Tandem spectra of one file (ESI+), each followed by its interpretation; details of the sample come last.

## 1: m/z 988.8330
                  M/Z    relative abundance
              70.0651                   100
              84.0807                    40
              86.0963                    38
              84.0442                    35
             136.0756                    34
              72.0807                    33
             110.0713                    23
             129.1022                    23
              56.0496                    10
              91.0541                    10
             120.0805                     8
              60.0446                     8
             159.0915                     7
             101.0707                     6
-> Fragments with one fitting formula: 159.0915 C10H11N2+, 136.0756 C8H10NO+, 129.1022 C6H13N2O+, 120.0805 C8H10N+, 110.0713 C5H8N3+, 101.0707 C4H9N2O+, 91.0541 C7H7+, 86.0963 C5H12N+, 84.0807 C5H10N+, 84.0442 C4H6NO+, 72.0807 C4H10N+, 70.0651 C4H8N+, 60.0446 C2H6NO+, 56.0496 C3H6N+. Often a marker: 136.0756 (tyrosine immonium), 110.0713 (histidine immonium), 86.0963 (leucine or isoleucine immonium); isomers are possible. Retention 280 s.

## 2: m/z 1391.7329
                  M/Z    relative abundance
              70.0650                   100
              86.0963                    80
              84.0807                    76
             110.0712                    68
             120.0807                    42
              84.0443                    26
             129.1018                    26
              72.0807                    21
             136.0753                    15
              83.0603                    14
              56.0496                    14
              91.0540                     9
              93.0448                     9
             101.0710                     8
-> Fragments with one fitting formula: 120.0807 C8H10N+, 110.0712 C5H8N3+, 101.0710 C4H9N2O+, 93.0448 C5H5N2+, 91.0540 C7H7+, 86.0963 C5H12N+, 84.0807 C5H10N+, 84.0443 C4H6NO+, 83.0603 C4H7N2+, 72.0807 C4H10N+, 70.0650 C4H8N+, 56.0496 C3H6N+. Often a marker: 120.0807 (phenylalanine immonium), 110.0712 (histidine immonium), 86.0963 (leucine or isoleucine immonium); isomers are possible. Retention 282 s.

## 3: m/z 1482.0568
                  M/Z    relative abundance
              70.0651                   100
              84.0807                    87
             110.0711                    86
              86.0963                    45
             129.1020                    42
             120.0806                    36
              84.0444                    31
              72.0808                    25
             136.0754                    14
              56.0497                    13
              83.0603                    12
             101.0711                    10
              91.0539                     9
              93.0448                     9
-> Fragments with one fitting formula: 136.0754 C8H10NO+, 129.1020 C6H13N2O+, 120.0806 C8H10N+, 110.0711 C5H8N3+, 101.0711 C4H9N2O+, 93.0448 C5H5N2+, 91.0539 C7H7+, 86.0963 C5H12N+, 84.0807 C5H10N+, 84.0444 C4H6NO+, 83.0603 C4H7N2+, 72.0808 C4H10N+, 70.0651 C4H8N+, 56.0497 C3H6N+. Often a marker: 120.0806 (phenylalanine immonium), 110.0711 (histidine immonium), 86.0963 (leucine or isoleucine immonium); isomers are possible. Retention 282 s.

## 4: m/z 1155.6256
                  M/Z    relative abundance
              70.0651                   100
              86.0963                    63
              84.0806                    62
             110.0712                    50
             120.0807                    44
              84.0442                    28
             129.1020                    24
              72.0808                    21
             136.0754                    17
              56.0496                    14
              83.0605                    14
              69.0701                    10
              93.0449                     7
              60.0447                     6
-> Fragments with one fitting formula: 136.0754 C8H10NO+, 129.1020 C6H13N2O+, 120.0807 C8H10N+, 110.0712 C5H8N3+, 93.0449 C5H5N2+, 86.0963 C5H12N+, 84.0806 C5H10N+, 84.0442 C4H6NO+, 83.0605 C4H7N2+, 72.0808 C4H10N+, 70.0651 C4H8N+, 69.0701 C5H9+, 60.0447 C2H6NO+, 56.0496 C3H6N+. Often a marker: 136.0754 (tyrosine immonium), 120.0807 (phenylalanine immonium), 110.0712 (histidine immonium); isomers are possible. Retention 283 s.

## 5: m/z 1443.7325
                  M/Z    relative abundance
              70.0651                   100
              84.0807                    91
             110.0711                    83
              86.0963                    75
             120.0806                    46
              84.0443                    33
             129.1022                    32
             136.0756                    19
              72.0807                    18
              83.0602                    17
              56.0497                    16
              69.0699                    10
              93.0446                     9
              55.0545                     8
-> Fragments with one fitting formula: 136.0756 C8H10NO+, 129.1022 C6H13N2O+, 120.0806 C8H10N+, 110.0711 C5H8N3+, 93.0446 C5H5N2+, 86.0963 C5H12N+, 84.0807 C5H10N+, 84.0443 C4H6NO+, 83.0602 C4H7N2+, 72.0807 C4H10N+, 70.0651 C4H8N+, 69.0699 C5H9+, 56.0497 C3H6N+, 55.0545 C4H7+. Often a marker: 136.0756 (tyrosine immonium), 120.0806 (phenylalanine immonium), 110.0711 (histidine immonium); isomers are possible. Retention 283 s.

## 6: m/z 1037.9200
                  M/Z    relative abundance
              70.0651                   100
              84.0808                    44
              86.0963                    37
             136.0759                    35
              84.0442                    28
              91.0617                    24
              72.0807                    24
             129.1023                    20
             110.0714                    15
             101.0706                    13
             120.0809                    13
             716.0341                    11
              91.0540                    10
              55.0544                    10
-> Fragments with one fitting formula: 136.0759 C8H10NO+, 129.1023 C6H13N2O+, 120.0809 C8H10N+, 101.0706 C4H9N2O+, 91.0540 C7H7+, 86.0963 C5H12N+, 84.0808 C5H10N+, 84.0442 C4H6NO+, 72.0807 C4H10N+, 70.0651 C4H8N+, 55.0544 C4H7+. Often a marker: 136.0759 (tyrosine immonium), 86.0963 (leucine or isoleucine immonium), 84.0808 (lysine or pipecolate immonium); isomers are possible. Retention 283 s.

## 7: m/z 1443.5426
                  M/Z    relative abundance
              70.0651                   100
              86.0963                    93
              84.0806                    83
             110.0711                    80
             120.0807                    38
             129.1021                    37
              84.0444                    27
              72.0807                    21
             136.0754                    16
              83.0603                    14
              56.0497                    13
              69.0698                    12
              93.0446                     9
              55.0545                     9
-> Fragments with one fitting formula: 136.0754 C8H10NO+, 129.1021 C6H13N2O+, 120.0807 C8H10N+, 110.0711 C5H8N3+, 93.0446 C5H5N2+, 86.0963 C5H12N+, 84.0806 C5H10N+, 84.0444 C4H6NO+, 83.0603 C4H7N2+, 72.0807 C4H10N+, 70.0651 C4H8N+, 69.0698 C5H9+, 56.0497 C3H6N+, 55.0545 C4H7+. Often a marker: 136.0754 (tyrosine immonium), 120.0807 (phenylalanine immonium), 110.0711 (histidine immonium); isomers are possible. Retention 284 s.

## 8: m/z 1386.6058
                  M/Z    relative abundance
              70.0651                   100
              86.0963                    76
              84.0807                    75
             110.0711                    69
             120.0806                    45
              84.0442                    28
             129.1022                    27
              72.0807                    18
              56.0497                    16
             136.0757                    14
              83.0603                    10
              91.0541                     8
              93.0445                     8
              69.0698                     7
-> Fragments with one fitting formula: 136.0757 C8H10NO+, 129.1022 C6H13N2O+, 120.0806 C8H10N+, 110.0711 C5H8N3+, 93.0445 C5H5N2+, 91.0541 C7H7+, 86.0963 C5H12N+, 84.0807 C5H10N+, 84.0442 C4H6NO+, 83.0603 C4H7N2+, 72.0807 C4H10N+, 70.0651 C4H8N+, 69.0698 C5H9+, 56.0497 C3H6N+. Often a marker: 120.0806 (phenylalanine immonium), 110.0711 (histidine immonium), 86.0963 (leucine or isoleucine immonium); isomers are possible. Retention 284 s.

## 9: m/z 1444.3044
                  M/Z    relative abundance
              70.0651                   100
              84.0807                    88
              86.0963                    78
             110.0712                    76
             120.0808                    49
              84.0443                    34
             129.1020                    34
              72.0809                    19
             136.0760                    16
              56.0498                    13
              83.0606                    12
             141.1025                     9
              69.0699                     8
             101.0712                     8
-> Fragments with one fitting formula: 141.1025 C7H13N2O+, 136.0760 C8H10NO+, 129.1020 C6H13N2O+, 120.0808 C8H10N+, 110.0712 C5H8N3+, 101.0712 C4H9N2O+, 86.0963 C5H12N+, 84.0807 C5H10N+, 84.0443 C4H6NO+, 83.0606 C4H7N2+, 72.0809 C4H10N+, 70.0651 C4H8N+, 69.0699 C5H9+, 56.0498 C3H6N+. Often a marker: 136.0760 (tyrosine immonium), 120.0808 (phenylalanine immonium), 110.0712 (histidine immonium); isomers are possible. Retention 286 s.

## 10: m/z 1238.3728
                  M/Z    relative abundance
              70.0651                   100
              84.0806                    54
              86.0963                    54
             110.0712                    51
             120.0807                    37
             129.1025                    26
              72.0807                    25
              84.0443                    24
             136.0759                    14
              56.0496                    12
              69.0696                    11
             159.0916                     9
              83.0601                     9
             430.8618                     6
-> Fragments with one fitting formula: 159.0916 C10H11N2+, 136.0759 C8H10NO+, 129.1025 C6H13N2O+, 120.0807 C8H10N+, 110.0712 C5H8N3+, 86.0963 C5H12N+, 84.0806 C5H10N+, 84.0443 C4H6NO+, 83.0601 C4H7N2+, 72.0807 C4H10N+, 70.0651 C4H8N+, 69.0696 C5H9+, 56.0496 C3H6N+. Often a marker: 120.0807 (phenylalanine immonium), 110.0712 (histidine immonium), 86.0963 (leucine or isoleucine immonium); isomers are possible. Retention 286 s.

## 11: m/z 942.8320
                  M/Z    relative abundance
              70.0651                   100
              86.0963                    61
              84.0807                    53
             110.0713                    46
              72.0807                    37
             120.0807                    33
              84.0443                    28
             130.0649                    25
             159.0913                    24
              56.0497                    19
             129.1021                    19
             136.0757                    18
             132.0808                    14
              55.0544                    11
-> Fragments with one fitting formula: 159.0913 C10H11N2+, 136.0757 C8H10NO+, 132.0808 C9H10N+, 130.0649 C9H8N+, 129.1021 C6H13N2O+, 120.0807 C8H10N+, 110.0713 C5H8N3+, 86.0963 C5H12N+, 84.0807 C5H10N+, 84.0443 C4H6NO+, 72.0807 C4H10N+, 70.0651 C4H8N+, 56.0497 C3H6N+, 55.0544 C4H7+. Often a marker: 159.0913 (tryptophan immonium), 136.0757 (tyrosine immonium), 130.0649 (indole methylene); isomers are possible. Retention 287 s.

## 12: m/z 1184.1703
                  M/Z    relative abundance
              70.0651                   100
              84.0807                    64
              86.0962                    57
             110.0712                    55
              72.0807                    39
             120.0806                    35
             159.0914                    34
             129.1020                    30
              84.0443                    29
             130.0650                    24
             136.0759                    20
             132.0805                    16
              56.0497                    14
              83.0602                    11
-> Fragments with one fitting formula: 159.0914 C10H11N2+, 136.0759 C8H10NO+, 132.0805 C9H10N+, 130.0650 C9H8N+, 129.1020 C6H13N2O+, 120.0806 C8H10N+, 110.0712 C5H8N3+, 86.0962 C5H12N+, 84.0807 C5H10N+, 84.0443 C4H6NO+, 83.0602 C4H7N2+, 72.0807 C4H10N+, 70.0651 C4H8N+, 56.0497 C3H6N+. Often a marker: 159.0914 (tryptophan immonium), 136.0759 (tyrosine immonium), 130.0650 (indole methylene); isomers are possible. Retention 287 s.

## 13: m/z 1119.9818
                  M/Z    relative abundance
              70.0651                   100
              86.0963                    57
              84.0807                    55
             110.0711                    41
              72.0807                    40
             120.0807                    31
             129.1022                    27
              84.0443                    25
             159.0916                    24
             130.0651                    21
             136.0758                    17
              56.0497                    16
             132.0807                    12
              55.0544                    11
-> Fragments with one fitting formula: 159.0916 C10H11N2+, 136.0758 C8H10NO+, 132.0807 C9H10N+, 130.0651 C9H8N+, 129.1022 C6H13N2O+, 120.0807 C8H10N+, 110.0711 C5H8N3+, 86.0963 C5H12N+, 84.0807 C5H10N+, 84.0443 C4H6NO+, 72.0807 C4H10N+, 70.0651 C4H8N+, 56.0497 C3H6N+, 55.0544 C4H7+. Often a marker: 159.0916 (tryptophan immonium), 136.0758 (tyrosine immonium), 130.0651 (indole methylene); isomers are possible. Retention 288 s.

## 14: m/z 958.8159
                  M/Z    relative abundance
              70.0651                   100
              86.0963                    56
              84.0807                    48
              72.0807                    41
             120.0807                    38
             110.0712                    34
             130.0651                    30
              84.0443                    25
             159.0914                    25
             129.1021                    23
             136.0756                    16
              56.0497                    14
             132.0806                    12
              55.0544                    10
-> Fragments with one fitting formula: 159.0914 C10H11N2+, 136.0756 C8H10NO+, 132.0806 C9H10N+, 130.0651 C9H8N+, 129.1021 C6H13N2O+, 120.0807 C8H10N+, 110.0712 C5H8N3+, 86.0963 C5H12N+, 84.0807 C5H10N+, 84.0443 C4H6NO+, 72.0807 C4H10N+, 70.0651 C4H8N+, 56.0497 C3H6N+, 55.0544 C4H7+. Often a marker: 159.0914 (tryptophan immonium), 136.0756 (tyrosine immonium), 130.0651 (indole methylene); isomers are possible. Retention 288 s.

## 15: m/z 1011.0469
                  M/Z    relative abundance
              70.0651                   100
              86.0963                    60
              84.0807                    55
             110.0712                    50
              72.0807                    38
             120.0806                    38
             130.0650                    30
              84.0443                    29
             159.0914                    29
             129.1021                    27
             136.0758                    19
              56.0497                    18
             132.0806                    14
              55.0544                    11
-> Fragments with one fitting formula: 159.0914 C10H11N2+, 136.0758 C8H10NO+, 132.0806 C9H10N+, 130.0650 C9H8N+, 129.1021 C6H13N2O+, 120.0806 C8H10N+, 110.0712 C5H8N3+, 86.0963 C5H12N+, 84.0807 C5H10N+, 84.0443 C4H6NO+, 72.0807 C4H10N+, 70.0651 C4H8N+, 56.0497 C3H6N+, 55.0544 C4H7+. Often a marker: 159.0914 (tryptophan immonium), 136.0758 (tyrosine immonium), 130.0650 (indole methylene); isomers are possible. Retention 288 s.

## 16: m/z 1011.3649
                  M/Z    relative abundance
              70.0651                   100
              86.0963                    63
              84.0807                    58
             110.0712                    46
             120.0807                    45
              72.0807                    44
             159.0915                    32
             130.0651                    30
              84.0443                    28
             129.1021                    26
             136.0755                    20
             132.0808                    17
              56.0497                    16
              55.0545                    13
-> Fragments with one fitting formula: 159.0915 C10H11N2+, 136.0755 C8H10NO+, 132.0808 C9H10N+, 130.0651 C9H8N+, 129.1021 C6H13N2O+, 120.0807 C8H10N+, 110.0712 C5H8N3+, 86.0963 C5H12N+, 84.0807 C5H10N+, 84.0443 C4H6NO+, 72.0807 C4H10N+, 70.0651 C4H8N+, 56.0497 C3H6N+, 55.0545 C4H7+. Often a marker: 159.0915 (tryptophan immonium), 136.0755 (tyrosine immonium), 130.0651 (indole methylene); isomers are possible. Retention 289 s.

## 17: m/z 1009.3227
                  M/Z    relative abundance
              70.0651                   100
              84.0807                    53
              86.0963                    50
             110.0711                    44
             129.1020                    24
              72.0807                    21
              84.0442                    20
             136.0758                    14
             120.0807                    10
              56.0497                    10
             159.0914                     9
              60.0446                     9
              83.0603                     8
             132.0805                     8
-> Fragments with one fitting formula: 159.0914 C10H11N2+, 136.0758 C8H10NO+, 132.0805 C9H10N+, 129.1020 C6H13N2O+, 120.0807 C8H10N+, 110.0711 C5H8N3+, 86.0963 C5H12N+, 84.0807 C5H10N+, 84.0442 C4H6NO+, 83.0603 C4H7N2+, 72.0807 C4H10N+, 70.0651 C4H8N+, 60.0446 C2H6NO+, 56.0497 C3H6N+. Often a marker: 110.0711 (histidine immonium), 86.0963 (leucine or isoleucine immonium), 84.0807 (lysine or pipecolate immonium); isomers are possible. Retention 289 s.

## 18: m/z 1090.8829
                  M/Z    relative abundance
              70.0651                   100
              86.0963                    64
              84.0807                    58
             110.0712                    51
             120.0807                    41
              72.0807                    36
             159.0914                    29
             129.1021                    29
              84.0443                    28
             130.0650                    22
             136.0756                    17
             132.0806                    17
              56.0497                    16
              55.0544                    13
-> Fragments with one fitting formula: 159.0914 C10H11N2+, 136.0756 C8H10NO+, 132.0806 C9H10N+, 130.0650 C9H8N+, 129.1021 C6H13N2O+, 120.0807 C8H10N+, 110.0712 C5H8N3+, 86.0963 C5H12N+, 84.0807 C5H10N+, 84.0443 C4H6NO+, 72.0807 C4H10N+, 70.0651 C4H8N+, 56.0497 C3H6N+, 55.0544 C4H7+. Often a marker: 159.0914 (tryptophan immonium), 136.0756 (tyrosine immonium), 130.0650 (indole methylene); isomers are possible. Retention 289 s.

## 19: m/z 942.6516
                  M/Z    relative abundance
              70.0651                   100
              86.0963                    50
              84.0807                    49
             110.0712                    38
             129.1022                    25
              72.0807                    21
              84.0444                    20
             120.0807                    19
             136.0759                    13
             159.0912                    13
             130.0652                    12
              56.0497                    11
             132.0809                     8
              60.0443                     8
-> Fragments with one fitting formula: 159.0912 C10H11N2+, 136.0759 C8H10NO+, 132.0809 C9H10N+, 130.0652 C9H8N+, 129.1022 C6H13N2O+, 120.0807 C8H10N+, 110.0712 C5H8N3+, 86.0963 C5H12N+, 84.0807 C5H10N+, 84.0444 C4H6NO+, 72.0807 C4H10N+, 70.0651 C4H8N+, 60.0443 C2H6NO+, 56.0497 C3H6N+. Often a marker: 120.0807 (phenylalanine immonium), 110.0712 (histidine immonium), 86.0963 (leucine or isoleucine immonium); isomers are possible. Retention 290 s.

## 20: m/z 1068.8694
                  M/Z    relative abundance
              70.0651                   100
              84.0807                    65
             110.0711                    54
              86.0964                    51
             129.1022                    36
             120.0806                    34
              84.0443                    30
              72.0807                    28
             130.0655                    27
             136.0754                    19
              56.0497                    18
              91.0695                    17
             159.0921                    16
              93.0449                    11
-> Fragments with one fitting formula: 159.0921 C10H11N2+, 136.0754 C8H10NO+, 130.0655 C9H8N+, 129.1022 C6H13N2O+, 120.0806 C8H10N+, 110.0711 C5H8N3+, 93.0449 C5H5N2+, 86.0964 C5H12N+, 84.0807 C5H10N+, 84.0443 C4H6NO+, 72.0807 C4H10N+, 70.0651 C4H8N+, 56.0497 C3H6N+. Often a marker: 159.0921 (tryptophan immonium), 136.0754 (tyrosine immonium), 130.0655 (indole methylene); isomers are possible. Retention 290 s.

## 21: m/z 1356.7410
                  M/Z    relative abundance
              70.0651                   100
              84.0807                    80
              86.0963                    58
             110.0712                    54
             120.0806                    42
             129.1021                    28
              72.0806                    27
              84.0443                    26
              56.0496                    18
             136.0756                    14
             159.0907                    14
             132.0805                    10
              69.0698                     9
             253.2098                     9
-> Fragments with one fitting formula: 136.0756 C8H10NO+, 132.0805 C9H10N+, 129.1021 C6H13N2O+, 120.0806 C8H10N+, 110.0712 C5H8N3+, 86.0963 C5H12N+, 84.0807 C5H10N+, 84.0443 C4H6NO+, 72.0806 C4H10N+, 70.0651 C4H8N+, 69.0698 C5H9+, 56.0496 C3H6N+. Often a marker: 120.0806 (phenylalanine immonium), 110.0712 (histidine immonium), 86.0963 (leucine or isoleucine immonium); isomers are possible. Retention 291 s.

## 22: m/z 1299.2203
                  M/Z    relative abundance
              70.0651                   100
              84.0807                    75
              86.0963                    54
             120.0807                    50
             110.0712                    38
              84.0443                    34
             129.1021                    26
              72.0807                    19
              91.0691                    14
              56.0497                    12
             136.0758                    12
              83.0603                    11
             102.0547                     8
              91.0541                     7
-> Fragments with one fitting formula: 136.0758 C8H10NO+, 129.1021 C6H13N2O+, 120.0807 C8H10N+, 110.0712 C5H8N3+, 102.0547 C4H8NO2+, 91.0541 C7H7+, 86.0963 C5H12N+, 84.0807 C5H10N+, 84.0443 C4H6NO+, 83.0603 C4H7N2+, 72.0807 C4H10N+, 70.0651 C4H8N+, 56.0497 C3H6N+. Often a marker: 120.0807 (phenylalanine immonium), 110.0712 (histidine immonium), 86.0963 (leucine or isoleucine immonium); isomers are possible. Retention 291 s.

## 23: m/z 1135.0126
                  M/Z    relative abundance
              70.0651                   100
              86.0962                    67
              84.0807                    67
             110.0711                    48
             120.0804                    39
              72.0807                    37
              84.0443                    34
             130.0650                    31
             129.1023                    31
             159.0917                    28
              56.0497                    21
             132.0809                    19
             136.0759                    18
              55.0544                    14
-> Fragments with one fitting formula: 159.0917 C10H11N2+, 136.0759 C8H10NO+, 132.0809 C9H10N+, 130.0650 C9H8N+, 129.1023 C6H13N2O+, 120.0804 C8H10N+, 110.0711 C5H8N3+, 86.0962 C5H12N+, 84.0807 C5H10N+, 84.0443 C4H6NO+, 72.0807 C4H10N+, 70.0651 C4H8N+, 56.0497 C3H6N+, 55.0544 C4H7+. Often a marker: 159.0917 (tryptophan immonium), 136.0759 (tyrosine immonium), 130.0650 (indole methylene); isomers are possible. Retention 291 s.

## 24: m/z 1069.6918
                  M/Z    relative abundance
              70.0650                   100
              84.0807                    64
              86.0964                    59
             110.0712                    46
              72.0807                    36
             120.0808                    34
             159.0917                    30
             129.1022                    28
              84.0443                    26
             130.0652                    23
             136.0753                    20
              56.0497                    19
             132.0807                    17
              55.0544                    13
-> Fragments with one fitting formula: 159.0917 C10H11N2+, 132.0807 C9H10N+, 130.0652 C9H8N+, 129.1022 C6H13N2O+, 120.0808 C8H10N+, 110.0712 C5H8N3+, 86.0964 C5H12N+, 84.0807 C5H10N+, 84.0443 C4H6NO+, 72.0807 C4H10N+, 70.0650 C4H8N+, 56.0497 C3H6N+, 55.0544 C4H7+. Often a marker: 159.0917 (tryptophan immonium), 130.0652 (indole methylene), 120.0808 (phenylalanine immonium); isomers are possible. Retention 291 s.

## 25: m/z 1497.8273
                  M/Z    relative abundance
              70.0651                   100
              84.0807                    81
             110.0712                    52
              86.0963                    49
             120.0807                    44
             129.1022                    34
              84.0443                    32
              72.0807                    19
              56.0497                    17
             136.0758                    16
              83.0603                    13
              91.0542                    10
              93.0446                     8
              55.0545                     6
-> Fragments with one fitting formula: 136.0758 C8H10NO+, 129.1022 C6H13N2O+, 120.0807 C8H10N+, 110.0712 C5H8N3+, 93.0446 C5H5N2+, 91.0542 C7H7+, 86.0963 C5H12N+, 84.0807 C5H10N+, 84.0443 C4H6NO+, 83.0603 C4H7N2+, 72.0807 C4H10N+, 70.0651 C4H8N+, 56.0497 C3H6N+, 55.0545 C4H7+. Often a marker: 136.0758 (tyrosine immonium), 120.0807 (phenylalanine immonium), 110.0712 (histidine immonium); isomers are possible. Retention 292 s.

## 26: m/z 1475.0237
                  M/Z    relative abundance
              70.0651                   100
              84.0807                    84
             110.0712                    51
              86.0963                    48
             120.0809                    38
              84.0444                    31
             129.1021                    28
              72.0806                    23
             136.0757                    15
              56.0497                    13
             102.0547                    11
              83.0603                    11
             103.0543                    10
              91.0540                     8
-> Fragments with one fitting formula: 136.0757 C8H10NO+, 129.1021 C6H13N2O+, 120.0809 C8H10N+, 110.0712 C5H8N3+, 103.0543 C8H7+, 102.0547 C4H8NO2+, 91.0540 C7H7+, 86.0963 C5H12N+, 84.0807 C5H10N+, 84.0444 C4H6NO+, 83.0603 C4H7N2+, 72.0806 C4H10N+, 70.0651 C4H8N+, 56.0497 C3H6N+. Often a marker: 120.0809 (phenylalanine immonium), 110.0712 (histidine immonium), 86.0963 (leucine or isoleucine immonium); isomers are possible. Retention 293 s.

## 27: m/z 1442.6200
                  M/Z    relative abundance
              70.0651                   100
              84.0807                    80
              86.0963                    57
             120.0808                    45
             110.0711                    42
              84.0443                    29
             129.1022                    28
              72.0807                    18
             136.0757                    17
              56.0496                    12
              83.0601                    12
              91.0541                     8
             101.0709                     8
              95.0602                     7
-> Fragments with one fitting formula: 136.0757 C8H10NO+, 129.1022 C6H13N2O+, 120.0808 C8H10N+, 110.0711 C5H8N3+, 101.0709 C4H9N2O+, 95.0602 C5H7N2+, 91.0541 C7H7+, 86.0963 C5H12N+, 84.0807 C5H10N+, 84.0443 C4H6NO+, 83.0601 C4H7N2+, 72.0807 C4H10N+, 70.0651 C4H8N+, 56.0496 C3H6N+. Often a marker: 136.0757 (tyrosine immonium), 120.0808 (phenylalanine immonium), 110.0711 (histidine immonium); isomers are possible. Retention 294 s.

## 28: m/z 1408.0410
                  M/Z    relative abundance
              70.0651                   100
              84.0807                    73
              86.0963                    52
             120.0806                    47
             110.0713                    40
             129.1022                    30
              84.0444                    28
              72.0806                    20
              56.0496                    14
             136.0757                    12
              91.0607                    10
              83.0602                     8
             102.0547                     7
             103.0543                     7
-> Fragments with one fitting formula: 136.0757 C8H10NO+, 129.1022 C6H13N2O+, 120.0806 C8H10N+, 110.0713 C5H8N3+, 103.0543 C8H7+, 102.0547 C4H8NO2+, 86.0963 C5H12N+, 84.0807 C5H10N+, 84.0444 C4H6NO+, 83.0602 C4H7N2+, 72.0806 C4H10N+, 70.0651 C4H8N+, 56.0496 C3H6N+. Often a marker: 120.0806 (phenylalanine immonium), 110.0713 (histidine immonium), 86.0963 (leucine or isoleucine immonium); isomers are possible. Retention 295 s.

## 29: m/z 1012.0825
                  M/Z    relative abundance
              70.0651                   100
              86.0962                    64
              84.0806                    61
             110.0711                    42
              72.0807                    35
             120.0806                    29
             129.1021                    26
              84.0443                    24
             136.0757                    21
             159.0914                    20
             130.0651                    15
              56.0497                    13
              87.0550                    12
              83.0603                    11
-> Fragments with one fitting formula: 159.0914 C10H11N2+, 136.0757 C8H10NO+, 130.0651 C9H8N+, 129.1021 C6H13N2O+, 120.0806 C8H10N+, 110.0711 C5H8N3+, 87.0550 C3H7N2O+, 86.0962 C5H12N+, 84.0806 C5H10N+, 84.0443 C4H6NO+, 83.0603 C4H7N2+, 72.0807 C4H10N+, 70.0651 C4H8N+, 56.0497 C3H6N+. Often a marker: 159.0914 (tryptophan immonium), 136.0757 (tyrosine immonium), 130.0651 (indole methylene); isomers are possible. Retention 296 s.

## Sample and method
Organism: Mus musculus
Mass spectrometer: Q Exactive
Study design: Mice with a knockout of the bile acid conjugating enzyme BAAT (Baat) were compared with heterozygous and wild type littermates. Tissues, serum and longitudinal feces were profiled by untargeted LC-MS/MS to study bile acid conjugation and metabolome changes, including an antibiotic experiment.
Sample: extract: 70% methanol; material: cecum; genotype: wild type
Data set: BAAT knockout mouse metabolome
Accession: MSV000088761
